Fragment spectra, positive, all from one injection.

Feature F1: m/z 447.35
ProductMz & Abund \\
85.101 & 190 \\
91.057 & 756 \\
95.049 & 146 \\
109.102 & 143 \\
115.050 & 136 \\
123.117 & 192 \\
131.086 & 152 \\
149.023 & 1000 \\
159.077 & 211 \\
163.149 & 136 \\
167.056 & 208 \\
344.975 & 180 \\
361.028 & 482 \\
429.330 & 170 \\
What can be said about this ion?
By mass alone: 131.086 C10H11+, 123.117 C9H15+, 115.050 C4H7N2O2+, 109.102 C8H13+, 85.101 C6H13+. No formula scored well. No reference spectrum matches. RT = 631 s

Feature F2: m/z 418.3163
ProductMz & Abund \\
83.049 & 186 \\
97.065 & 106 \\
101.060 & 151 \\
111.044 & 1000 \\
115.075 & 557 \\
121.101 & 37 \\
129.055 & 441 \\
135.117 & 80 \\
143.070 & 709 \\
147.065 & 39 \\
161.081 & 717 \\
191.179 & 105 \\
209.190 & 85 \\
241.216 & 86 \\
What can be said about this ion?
By mass alone: 143.070 C7H11O3+, 135.117 C10H15+, 129.055 C6H9O3+, 115.075 C6H11O2+, 111.044 C6H7O2+, 97.065 C6H9O+, 83.049 C5H7O+. No formula scored well. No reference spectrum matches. RT = 664 s

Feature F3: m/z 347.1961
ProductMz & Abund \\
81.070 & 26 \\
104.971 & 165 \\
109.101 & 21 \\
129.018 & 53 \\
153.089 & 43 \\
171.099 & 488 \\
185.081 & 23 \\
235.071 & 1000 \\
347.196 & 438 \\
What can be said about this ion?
No formula scored well. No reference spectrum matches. RT = 609 s

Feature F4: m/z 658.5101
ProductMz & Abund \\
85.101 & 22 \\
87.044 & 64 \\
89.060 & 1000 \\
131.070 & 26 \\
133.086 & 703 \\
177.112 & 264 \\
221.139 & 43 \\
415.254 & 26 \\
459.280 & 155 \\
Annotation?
By mass alone: 133.086 C6H13O3+, 89.060 C4H9O2+, 87.044 C4H7O2+. Often a marker: 133.086 (polyethylene glycol unit), 89.060 (polyethylene glycol unit); isomers are possible. No formula scored well. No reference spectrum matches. RT = 658 s

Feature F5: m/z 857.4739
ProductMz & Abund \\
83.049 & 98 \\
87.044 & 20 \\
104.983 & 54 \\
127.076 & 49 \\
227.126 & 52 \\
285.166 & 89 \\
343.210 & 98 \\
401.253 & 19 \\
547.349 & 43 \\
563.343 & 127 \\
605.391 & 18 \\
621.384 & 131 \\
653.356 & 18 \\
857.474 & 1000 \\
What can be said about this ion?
By mass alone: 127.076 C7H11O2+, 87.044 C4H7O2+, 83.049 C5H7O+. No formula scored well. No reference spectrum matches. RT = 640 s

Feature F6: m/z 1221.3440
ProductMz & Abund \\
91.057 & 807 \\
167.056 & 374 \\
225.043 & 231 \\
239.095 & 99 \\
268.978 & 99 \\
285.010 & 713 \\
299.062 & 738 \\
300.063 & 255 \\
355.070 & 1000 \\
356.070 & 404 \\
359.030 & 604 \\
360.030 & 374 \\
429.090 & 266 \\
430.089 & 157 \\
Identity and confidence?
Likely siloxane background ion. (p = 0.95). RT = 674 s

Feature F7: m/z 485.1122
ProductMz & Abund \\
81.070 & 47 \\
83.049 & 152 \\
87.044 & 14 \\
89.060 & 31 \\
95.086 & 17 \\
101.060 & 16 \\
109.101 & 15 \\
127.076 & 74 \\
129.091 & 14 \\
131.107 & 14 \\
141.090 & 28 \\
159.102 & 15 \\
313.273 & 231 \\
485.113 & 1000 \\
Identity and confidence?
By mass alone: 159.102 C8H15O3+, 131.107 C7H15O2+, 129.091 C7H13O2+, 127.076 C7H11O2+, 109.101 C8H13+, 101.060 C5H9O2+, 95.086 C7H11+, 89.060 C4H9O2+, 87.044 C4H7O2+, 83.049 C5H7O+, 81.070 C6H9+. No formula scored well. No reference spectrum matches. RT = 654 s

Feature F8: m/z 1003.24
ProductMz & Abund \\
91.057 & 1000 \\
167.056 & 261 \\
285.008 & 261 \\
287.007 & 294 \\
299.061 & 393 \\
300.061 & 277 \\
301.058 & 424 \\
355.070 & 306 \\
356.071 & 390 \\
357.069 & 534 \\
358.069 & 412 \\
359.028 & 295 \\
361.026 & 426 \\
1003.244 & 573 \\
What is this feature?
No formula scored well. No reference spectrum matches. RT = 650 s

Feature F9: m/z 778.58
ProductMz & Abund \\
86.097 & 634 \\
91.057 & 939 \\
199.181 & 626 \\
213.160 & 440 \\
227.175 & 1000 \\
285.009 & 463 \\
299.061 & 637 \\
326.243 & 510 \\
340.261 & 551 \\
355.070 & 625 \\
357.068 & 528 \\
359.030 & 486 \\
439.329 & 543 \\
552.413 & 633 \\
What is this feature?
By mass alone: 86.097 C5H12N+. Often a marker: 86.097 (leucine or isoleucine immonium); isomers are possible. No formula scored well. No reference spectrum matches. RT = 663 s

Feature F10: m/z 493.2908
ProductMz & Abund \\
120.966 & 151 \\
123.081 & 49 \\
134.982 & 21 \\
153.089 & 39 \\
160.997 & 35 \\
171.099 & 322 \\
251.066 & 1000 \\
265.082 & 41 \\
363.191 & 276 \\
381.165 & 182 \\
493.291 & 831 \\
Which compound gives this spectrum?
No formula scored well. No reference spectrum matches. RT = 638 s

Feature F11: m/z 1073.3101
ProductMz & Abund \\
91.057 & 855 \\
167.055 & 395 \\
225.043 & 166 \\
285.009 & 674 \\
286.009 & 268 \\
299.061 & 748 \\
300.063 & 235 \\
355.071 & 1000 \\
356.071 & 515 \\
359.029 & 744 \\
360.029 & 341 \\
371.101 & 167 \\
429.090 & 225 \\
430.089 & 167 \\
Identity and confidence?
Likely siloxane background ion. (p = 0.95). RT = 692 s

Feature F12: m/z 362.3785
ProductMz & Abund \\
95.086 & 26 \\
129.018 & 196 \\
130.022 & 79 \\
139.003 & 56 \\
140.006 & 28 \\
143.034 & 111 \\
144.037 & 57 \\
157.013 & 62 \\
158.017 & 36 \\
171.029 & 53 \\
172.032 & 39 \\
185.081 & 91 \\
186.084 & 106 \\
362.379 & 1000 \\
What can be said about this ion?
By mass alone: 95.086 C7H11+. No formula scored well. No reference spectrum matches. RT = 615 s

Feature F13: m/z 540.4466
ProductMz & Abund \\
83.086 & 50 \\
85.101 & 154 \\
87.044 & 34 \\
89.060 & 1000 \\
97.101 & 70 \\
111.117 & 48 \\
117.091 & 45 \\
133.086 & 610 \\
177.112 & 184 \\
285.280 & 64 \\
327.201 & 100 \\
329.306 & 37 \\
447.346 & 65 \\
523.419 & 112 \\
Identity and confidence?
By mass alone: 133.086 C6H13O3+, 97.101 C7H13+, 89.060 C4H9O2+, 85.101 C6H13+, 83.086 C6H11+. Often a marker: 133.086 (polyethylene glycol unit), 89.060 (polyethylene glycol unit); isomers are possible. No formula scored well. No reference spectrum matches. RT = 677 s

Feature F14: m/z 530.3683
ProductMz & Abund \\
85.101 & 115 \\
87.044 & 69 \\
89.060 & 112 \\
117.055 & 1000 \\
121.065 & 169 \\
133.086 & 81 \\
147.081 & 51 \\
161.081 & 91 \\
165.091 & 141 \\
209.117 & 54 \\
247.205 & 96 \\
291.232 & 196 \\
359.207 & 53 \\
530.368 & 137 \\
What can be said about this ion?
By mass alone: 133.086 C6H13O3+, 117.055 C5H9O3+, 89.060 C4H9O2+, 87.044 C4H7O2+, 85.101 C6H13+. No formula scored well. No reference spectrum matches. RT = 656 s

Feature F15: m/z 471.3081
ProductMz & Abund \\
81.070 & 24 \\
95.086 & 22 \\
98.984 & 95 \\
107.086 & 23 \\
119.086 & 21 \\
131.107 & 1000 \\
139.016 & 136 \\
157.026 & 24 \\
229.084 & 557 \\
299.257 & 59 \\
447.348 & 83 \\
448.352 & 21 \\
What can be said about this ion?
By mass alone: 131.107 C7H15O2+. No formula scored well. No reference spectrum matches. RT = 636 s

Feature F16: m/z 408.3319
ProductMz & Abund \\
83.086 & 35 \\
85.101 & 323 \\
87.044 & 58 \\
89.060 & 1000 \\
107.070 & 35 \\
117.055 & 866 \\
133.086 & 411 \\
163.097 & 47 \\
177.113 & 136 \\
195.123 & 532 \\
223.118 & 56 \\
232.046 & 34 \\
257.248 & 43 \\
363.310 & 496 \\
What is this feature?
By mass alone: 133.086 C6H13O3+, 117.055 C5H9O3+, 89.060 C4H9O2+, 87.044 C4H7O2+, 85.101 C6H13+. Often a marker: 133.086 (polyethylene glycol unit), 89.060 (polyethylene glycol unit); isomers are possible. No formula scored well. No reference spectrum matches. RT = 667 s

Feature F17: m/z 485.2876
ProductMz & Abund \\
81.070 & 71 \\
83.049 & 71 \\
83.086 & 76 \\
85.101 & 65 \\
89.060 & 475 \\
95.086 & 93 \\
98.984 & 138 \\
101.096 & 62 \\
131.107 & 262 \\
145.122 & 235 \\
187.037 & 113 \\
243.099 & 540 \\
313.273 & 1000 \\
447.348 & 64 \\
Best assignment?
By mass alone: 145.122 C8H17O2+, 131.107 C7H15O2+, 101.096 C6H13O+, 95.086 C7H11+, 89.060 C4H9O2+, 85.101 C6H13+, 83.086 C6H11+, 83.049 C5H7O+, 81.070 C6H9+. Often a marker: 89.060 (polyethylene glycol unit); isomers are possible. No formula scored well. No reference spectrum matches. RT = 648 s

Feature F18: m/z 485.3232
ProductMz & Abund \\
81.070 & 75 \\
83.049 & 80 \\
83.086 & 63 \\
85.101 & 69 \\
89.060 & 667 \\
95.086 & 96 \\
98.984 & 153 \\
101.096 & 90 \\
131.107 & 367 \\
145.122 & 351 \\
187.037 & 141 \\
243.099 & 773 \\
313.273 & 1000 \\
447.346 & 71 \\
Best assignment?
By mass alone: 145.122 C8H17O2+, 131.107 C7H15O2+, 101.096 C6H13O+, 95.086 C7H11+, 89.060 C4H9O2+, 85.101 C6H13+, 83.086 C6H11+, 83.049 C5H7O+, 81.070 C6H9+. Often a marker: 89.060 (polyethylene glycol unit); isomers are possible. No formula scored well. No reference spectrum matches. RT = 648 s

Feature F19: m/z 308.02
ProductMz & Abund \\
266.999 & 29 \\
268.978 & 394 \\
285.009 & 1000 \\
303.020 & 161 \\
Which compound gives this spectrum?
Likely siloxane background ion. (p = 0.95). RT = 689 s

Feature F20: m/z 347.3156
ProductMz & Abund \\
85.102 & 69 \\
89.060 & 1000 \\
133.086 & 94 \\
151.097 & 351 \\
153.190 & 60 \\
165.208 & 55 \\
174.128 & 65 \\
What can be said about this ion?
By mass alone: 174.128 C12H16N+, 133.086 C6H13O3+, 89.060 C4H9O2+, 85.102 C6H13+. Often a marker: 89.060 (polyethylene glycol unit); isomers are possible. No formula scored well. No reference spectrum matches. RT = 681 s

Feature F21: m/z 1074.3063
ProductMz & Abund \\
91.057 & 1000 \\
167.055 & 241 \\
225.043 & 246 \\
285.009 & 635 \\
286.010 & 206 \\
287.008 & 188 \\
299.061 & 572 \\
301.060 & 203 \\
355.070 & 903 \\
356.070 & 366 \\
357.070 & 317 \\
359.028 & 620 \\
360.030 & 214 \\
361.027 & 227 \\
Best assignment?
Likely siloxane background ion. (p = 0.95). RT = 680 s

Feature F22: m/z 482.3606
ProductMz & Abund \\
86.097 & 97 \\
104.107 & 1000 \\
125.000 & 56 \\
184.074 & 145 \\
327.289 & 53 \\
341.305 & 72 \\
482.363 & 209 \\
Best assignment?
By mass alone: 104.107 C5H14NO+, 86.097 C5H12N+. Often a marker: 104.107 (choline); isomers are possible. No formula scored well. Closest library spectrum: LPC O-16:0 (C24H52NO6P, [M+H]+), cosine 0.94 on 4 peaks; too weak to name it. RT = 623 s

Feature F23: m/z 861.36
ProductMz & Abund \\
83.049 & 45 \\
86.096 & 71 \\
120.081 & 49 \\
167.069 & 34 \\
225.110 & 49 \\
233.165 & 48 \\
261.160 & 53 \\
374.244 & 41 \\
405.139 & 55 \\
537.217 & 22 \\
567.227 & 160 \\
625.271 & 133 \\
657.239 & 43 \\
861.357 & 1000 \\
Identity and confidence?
By mass alone: 120.081 C8H10N+, 86.096 C5H12N+, 83.049 C5H7O+. Often a marker: 120.081 (phenylalanine immonium), 86.096 (leucine or isoleucine immonium); isomers are possible. No formula scored well. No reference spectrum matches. RT = 639 s

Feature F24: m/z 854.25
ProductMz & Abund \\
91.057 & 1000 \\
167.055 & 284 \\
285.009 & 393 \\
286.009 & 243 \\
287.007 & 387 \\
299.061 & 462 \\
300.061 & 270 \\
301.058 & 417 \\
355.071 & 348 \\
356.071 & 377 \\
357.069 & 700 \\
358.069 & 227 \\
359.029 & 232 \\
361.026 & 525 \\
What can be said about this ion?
No formula scored well. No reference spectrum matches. RT = 693 s

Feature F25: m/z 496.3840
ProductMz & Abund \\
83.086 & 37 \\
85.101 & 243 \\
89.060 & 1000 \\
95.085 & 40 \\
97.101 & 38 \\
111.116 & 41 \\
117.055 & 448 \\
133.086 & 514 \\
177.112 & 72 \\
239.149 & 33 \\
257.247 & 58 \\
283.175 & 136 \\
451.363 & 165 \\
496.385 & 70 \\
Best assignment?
By mass alone: 133.086 C6H13O3+, 117.055 C5H9O3+, 89.060 C4H9O2+, 85.101 C6H13+. Often a marker: 133.086 (polyethylene glycol unit), 89.060 (polyethylene glycol unit); isomers are possible. No formula scored well. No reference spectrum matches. RT = 665 s

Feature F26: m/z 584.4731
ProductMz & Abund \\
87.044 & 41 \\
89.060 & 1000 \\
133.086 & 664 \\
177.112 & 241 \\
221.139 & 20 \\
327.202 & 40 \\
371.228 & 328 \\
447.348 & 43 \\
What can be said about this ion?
By mass alone: 133.086 C6H13O3+, 89.060 C4H9O2+. Often a marker: 133.086 (polyethylene glycol unit), 89.060 (polyethylene glycol unit); isomers are possible. No formula scored well. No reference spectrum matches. RT = 672 s

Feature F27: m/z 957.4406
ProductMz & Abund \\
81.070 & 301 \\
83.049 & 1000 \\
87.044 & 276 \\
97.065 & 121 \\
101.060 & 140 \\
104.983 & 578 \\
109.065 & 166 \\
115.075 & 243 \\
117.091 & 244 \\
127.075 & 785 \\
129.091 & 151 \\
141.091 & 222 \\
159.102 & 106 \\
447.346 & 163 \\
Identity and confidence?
By mass alone: 159.102 C8H15O3+, 141.091 C8H13O2+, 127.075 C7H11O2+, 117.091 C6H13O2+, 115.075 C6H11O2+, 101.060 C5H9O2+, 97.065 C6H9O+, 87.044 C4H7O2+, 83.049 C5H7O+, 81.070 C6H9+. No formula scored well. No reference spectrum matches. RT = 610 s

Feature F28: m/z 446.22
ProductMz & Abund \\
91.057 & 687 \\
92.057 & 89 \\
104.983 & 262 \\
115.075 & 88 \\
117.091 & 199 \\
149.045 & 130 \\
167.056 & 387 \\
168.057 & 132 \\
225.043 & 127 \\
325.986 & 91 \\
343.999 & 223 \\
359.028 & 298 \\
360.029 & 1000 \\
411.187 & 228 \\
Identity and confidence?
By mass alone: 117.091 C6H13O2+, 115.075 C6H11O2+. No formula scored well. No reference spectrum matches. RT = 669 s

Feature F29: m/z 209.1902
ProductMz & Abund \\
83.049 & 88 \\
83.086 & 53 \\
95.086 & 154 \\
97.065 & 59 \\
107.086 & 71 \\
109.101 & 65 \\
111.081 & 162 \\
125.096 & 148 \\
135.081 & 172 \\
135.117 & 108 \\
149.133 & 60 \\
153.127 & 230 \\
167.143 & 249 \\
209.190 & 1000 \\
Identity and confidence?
By mass alone: 167.143 C11H19O+, 149.133 C11H17+, 135.117 C10H15+, 111.081 C7H11O+, 109.101 C8H13+, 107.086 C8H11+, 97.065 C6H9O+, 95.086 C7H11+, 83.086 C6H11+, 83.049 C5H7O+. No formula scored well. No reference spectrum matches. RT = 627 s

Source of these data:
Source given for the study: environmental samples
MS platform: Q Exactive
Preparation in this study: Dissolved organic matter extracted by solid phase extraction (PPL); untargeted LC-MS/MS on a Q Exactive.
Sample metadata: material: coral reef dissolved organic matter (PPL extract); setting: coral reef incubation experiment; extract: solid phase extraction PPL
Project: Coral reef DOM - REACTOME Hawaii 2017
